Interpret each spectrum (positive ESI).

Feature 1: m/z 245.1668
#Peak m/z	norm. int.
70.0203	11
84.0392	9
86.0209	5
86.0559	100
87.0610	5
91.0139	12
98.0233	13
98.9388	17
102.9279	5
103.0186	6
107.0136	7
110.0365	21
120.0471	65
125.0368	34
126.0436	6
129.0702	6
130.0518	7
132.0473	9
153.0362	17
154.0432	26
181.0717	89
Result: Fragments with one fitting formula: 129.0702 C10H9+. Formula: undetermined. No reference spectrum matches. Elutes at 1.3 min.

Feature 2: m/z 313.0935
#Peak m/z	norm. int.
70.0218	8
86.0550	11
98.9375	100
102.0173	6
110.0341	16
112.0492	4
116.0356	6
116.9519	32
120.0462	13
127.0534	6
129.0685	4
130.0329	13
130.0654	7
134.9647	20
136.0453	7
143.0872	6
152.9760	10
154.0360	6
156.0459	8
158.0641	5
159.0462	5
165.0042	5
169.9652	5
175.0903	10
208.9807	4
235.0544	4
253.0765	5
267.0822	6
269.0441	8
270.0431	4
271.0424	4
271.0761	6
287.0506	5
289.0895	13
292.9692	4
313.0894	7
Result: Fragments with one fitting formula: 130.0654 C9H8N+, 110.0341 C4H4N3O+. Formula: undetermined. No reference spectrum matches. Elutes at 1.4 min.

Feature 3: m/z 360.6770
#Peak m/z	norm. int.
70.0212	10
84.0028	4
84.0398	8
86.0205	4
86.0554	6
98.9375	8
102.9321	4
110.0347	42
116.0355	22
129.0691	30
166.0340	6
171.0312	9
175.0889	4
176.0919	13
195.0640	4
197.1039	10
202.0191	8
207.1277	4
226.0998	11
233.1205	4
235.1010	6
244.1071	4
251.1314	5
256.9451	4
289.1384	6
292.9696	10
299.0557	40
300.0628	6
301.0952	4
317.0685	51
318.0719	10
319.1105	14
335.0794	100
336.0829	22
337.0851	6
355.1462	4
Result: Fragments with one fitting formula: 129.0691 C10H9+, 110.0347 C4H4N3O+. Formula: undetermined. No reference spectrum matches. Elutes at 1.5 min.

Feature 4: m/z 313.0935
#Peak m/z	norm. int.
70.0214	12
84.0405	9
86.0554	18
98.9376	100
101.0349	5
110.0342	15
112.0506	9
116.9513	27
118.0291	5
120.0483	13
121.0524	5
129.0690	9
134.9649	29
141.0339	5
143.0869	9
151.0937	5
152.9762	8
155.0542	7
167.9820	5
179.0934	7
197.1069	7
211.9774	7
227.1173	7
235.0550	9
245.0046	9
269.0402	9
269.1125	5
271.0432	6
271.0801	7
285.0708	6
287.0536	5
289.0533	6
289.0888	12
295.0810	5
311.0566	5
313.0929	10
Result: Fragments with one fitting formula: 112.0506 C4H6N3O+, 110.0342 C4H4N3O+, 101.0349 C3H5N2O2+. Formula: undetermined. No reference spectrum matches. Elutes at 1.5 min.

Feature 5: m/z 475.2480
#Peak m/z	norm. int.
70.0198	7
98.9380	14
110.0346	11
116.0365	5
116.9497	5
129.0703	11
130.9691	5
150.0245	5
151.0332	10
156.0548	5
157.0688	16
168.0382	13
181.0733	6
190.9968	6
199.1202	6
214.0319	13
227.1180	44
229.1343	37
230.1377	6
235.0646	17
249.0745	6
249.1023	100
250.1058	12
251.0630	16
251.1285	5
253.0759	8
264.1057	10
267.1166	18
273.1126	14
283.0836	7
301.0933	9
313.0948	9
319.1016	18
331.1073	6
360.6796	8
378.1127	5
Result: Fragments with one fitting formula: 129.0703 C10H9+, 110.0346 C4H4N3O+. Formula: undetermined. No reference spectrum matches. Elutes at 1.7 min.

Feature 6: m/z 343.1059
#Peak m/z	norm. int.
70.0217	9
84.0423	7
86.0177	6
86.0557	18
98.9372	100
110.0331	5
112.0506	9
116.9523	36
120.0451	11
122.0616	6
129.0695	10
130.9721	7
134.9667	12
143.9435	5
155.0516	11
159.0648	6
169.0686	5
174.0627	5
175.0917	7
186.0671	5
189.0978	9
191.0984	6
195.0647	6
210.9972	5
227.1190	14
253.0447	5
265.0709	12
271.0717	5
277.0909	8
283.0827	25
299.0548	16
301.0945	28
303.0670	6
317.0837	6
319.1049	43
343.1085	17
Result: Losses from the precursor: C2H2O to 301.0945, C2H4O2 to 283.0827. Fragments with one fitting formula: 129.0695 C10H9+, 112.0506 C4H6N3O+. Formula: undetermined. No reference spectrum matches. Elutes at 1.9 min.

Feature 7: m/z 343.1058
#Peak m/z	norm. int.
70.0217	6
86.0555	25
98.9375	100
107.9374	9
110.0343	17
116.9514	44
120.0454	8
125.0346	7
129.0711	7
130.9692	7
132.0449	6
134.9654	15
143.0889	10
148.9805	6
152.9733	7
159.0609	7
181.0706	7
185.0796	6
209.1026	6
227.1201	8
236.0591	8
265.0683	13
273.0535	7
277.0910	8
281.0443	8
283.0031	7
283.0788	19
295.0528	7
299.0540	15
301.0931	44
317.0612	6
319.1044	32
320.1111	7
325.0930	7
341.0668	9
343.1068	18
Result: Fragments with one fitting formula: 125.0346 C5H5N2O2+, 110.0343 C4H4N3O+. Formula: undetermined. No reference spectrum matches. Elutes at 1.9 min.

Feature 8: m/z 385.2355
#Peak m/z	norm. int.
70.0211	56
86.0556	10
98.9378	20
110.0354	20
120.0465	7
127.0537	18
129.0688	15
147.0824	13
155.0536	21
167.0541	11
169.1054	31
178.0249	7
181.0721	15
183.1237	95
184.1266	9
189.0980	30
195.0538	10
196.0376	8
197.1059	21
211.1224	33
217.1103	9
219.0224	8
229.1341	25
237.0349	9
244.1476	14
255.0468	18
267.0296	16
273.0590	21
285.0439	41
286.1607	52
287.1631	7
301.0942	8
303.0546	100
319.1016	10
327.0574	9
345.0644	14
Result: Fragments with one fitting formula: 127.0537 C10H7+. Formula: undetermined. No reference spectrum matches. Elutes at 2.2 min.

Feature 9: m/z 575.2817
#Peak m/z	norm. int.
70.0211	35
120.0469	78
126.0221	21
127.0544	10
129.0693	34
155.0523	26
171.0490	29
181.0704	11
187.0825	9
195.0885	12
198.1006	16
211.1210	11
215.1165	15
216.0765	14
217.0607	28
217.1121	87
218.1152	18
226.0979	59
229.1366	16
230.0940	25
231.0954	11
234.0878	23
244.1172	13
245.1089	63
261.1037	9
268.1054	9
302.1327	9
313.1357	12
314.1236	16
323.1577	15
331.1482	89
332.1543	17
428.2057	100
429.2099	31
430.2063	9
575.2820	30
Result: Fragments with one fitting formula: 129.0693 C10H9+, 127.0544 C10H7+. Formula: undetermined. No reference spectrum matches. Elutes at 2.3 min.

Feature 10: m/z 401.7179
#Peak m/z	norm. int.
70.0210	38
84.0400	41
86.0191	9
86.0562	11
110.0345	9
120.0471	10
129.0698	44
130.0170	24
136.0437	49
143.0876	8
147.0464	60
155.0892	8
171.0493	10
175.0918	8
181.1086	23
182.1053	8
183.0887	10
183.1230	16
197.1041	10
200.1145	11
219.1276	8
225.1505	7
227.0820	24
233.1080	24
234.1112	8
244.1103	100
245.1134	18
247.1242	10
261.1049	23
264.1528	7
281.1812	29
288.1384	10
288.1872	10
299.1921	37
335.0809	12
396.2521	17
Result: Fragments with one fitting formula: 129.0698 C10H9+, 110.0345 C4H4N3O+. Formula: undetermined. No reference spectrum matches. Elutes at 2.3 min.

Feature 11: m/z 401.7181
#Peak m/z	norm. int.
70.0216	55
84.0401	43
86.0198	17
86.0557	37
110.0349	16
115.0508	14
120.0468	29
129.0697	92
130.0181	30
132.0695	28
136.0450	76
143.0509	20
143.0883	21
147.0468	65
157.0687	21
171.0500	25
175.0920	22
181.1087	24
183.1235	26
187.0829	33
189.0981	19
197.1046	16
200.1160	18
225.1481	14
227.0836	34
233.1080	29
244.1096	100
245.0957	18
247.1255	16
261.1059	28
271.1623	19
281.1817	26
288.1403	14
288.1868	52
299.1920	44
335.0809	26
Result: Fragments with one fitting formula: 129.0697 C10H9+, 110.0349 C4H4N3O+. Formula: undetermined. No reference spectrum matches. Elutes at 2.4 min.

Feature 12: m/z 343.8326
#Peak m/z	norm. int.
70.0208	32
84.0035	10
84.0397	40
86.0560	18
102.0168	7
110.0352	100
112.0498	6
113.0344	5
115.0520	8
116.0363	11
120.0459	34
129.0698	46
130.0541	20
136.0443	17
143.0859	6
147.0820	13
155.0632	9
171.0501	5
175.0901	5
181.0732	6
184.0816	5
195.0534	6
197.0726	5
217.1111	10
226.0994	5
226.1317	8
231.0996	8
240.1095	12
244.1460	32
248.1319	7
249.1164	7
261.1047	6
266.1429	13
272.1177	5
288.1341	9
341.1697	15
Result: Fragments with one fitting formula: 143.0859 C11H11+, 129.0698 C10H9+, 113.0344 C4H5N2O2+, 112.0498 C4H6N3O+. Formula: undetermined. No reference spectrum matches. Elutes at 2.5 min.

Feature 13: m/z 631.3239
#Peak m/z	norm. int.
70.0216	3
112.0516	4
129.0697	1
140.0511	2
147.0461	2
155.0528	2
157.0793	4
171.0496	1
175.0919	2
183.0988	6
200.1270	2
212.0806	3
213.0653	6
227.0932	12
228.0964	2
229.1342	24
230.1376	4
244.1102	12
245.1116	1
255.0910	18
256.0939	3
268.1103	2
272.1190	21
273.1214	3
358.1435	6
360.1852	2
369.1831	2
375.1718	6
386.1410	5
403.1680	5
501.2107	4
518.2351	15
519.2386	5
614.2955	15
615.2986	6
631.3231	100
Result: Losses from the precursor: NH3 to 614.2955. Fragments with one fitting formula: 129.0697 C10H9+. Formula: undetermined. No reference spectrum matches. Elutes at 2.5 min.

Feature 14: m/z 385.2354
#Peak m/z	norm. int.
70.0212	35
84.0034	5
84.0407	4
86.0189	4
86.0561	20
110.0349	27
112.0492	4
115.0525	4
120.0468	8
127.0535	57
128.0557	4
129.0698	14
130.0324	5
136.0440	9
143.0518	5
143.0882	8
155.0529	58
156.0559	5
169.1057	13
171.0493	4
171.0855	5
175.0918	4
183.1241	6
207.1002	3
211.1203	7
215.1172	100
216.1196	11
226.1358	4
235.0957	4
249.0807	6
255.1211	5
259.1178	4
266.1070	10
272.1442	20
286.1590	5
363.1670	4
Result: Fragments with one fitting formula: 129.0698 C10H9+, 127.0535 C10H7+, 110.0349 C4H4N3O+. Formula: undetermined. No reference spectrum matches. Elutes at 2.6 min.

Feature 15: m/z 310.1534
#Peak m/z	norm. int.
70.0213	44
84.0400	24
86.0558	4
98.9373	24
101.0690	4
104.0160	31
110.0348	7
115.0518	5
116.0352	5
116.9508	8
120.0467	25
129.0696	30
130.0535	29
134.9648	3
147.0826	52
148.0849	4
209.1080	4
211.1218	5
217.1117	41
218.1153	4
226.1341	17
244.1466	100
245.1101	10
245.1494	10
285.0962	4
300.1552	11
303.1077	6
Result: Fragments with one fitting formula: 129.0696 C10H9+, 110.0348 C4H4N3O+. Formula: undetermined. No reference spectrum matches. Elutes at 2.6 min.

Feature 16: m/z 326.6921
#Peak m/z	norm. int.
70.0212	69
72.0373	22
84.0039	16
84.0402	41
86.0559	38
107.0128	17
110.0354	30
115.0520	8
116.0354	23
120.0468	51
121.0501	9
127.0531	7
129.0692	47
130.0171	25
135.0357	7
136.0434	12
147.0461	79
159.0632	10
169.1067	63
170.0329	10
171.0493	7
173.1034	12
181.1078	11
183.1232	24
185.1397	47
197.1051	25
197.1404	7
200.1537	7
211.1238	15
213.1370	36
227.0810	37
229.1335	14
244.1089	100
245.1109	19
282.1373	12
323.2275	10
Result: Formula: undetermined. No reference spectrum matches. Elutes at 2.8 min.

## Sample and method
Source: Paenibacillus
Instrument: impact HD
Study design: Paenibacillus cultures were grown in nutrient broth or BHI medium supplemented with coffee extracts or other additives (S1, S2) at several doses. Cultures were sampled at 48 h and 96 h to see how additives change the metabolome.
Medium: BHI
Time: 96 h
Treatment: no additive
Material: bacterial culture extract
Study: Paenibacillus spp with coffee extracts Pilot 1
Keywords: Paenibacillus, Coffee
